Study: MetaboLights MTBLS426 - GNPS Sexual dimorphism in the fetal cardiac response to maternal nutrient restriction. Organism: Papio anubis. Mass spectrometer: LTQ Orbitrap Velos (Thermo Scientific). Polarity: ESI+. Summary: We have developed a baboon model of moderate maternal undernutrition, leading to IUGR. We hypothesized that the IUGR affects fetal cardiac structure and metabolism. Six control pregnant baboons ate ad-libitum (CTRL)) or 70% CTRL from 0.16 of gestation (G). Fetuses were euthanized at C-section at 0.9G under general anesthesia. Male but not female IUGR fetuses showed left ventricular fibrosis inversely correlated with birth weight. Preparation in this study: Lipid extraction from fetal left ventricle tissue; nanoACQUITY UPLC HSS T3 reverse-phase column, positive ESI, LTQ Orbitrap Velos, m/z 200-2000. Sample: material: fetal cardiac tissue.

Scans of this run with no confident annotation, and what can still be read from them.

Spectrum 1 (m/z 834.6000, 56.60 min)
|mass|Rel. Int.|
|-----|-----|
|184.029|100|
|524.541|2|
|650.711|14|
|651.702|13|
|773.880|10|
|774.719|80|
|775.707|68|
Ion formula probably C48H85NO8P+. Some main peaks are unassigned, so the spectrum may be mixed.

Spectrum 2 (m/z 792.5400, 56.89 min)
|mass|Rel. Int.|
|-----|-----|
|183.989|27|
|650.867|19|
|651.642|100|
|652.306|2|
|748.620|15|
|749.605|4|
Ion formula probably C43H78NNaO8P+. What was isolated is the M+2 isotope of that ion.

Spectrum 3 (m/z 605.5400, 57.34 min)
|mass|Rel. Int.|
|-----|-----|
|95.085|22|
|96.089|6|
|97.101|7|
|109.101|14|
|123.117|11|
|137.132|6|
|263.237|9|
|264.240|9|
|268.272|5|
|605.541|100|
By mass alone: 137.132 C10H17+, 123.117 C9H15+, 109.101 C8H13+, 97.101 C7H13+, 95.085 C7H11+. Formula candidates: C39H74O2P+, score 0.78. Top candidate: [M+H]+ of C39H73O2P.

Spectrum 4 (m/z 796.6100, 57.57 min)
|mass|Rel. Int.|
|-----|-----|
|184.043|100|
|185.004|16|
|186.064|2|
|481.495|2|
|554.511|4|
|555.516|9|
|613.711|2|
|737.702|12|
A weak lead: PC 38:3, C46H86NO8P, [M+H-H2O]+. What was isolated is the M+2 isotope of that ion.

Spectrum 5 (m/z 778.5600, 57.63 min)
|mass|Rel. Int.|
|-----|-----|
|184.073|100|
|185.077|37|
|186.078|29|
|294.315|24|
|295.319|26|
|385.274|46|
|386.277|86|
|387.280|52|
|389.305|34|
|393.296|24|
No annotation.

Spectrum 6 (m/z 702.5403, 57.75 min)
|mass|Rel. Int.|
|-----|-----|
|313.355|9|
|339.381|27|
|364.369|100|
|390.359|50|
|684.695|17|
Composition C39H77NO7P+; not identified further. This scan alone may not settle the call.

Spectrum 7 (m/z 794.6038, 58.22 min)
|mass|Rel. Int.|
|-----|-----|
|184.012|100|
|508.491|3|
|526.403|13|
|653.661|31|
Ion formula probably C46H85NO7P+.

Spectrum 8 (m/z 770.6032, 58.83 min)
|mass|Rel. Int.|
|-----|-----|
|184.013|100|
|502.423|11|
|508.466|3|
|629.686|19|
Ion formula probably C44H85NO7P+.
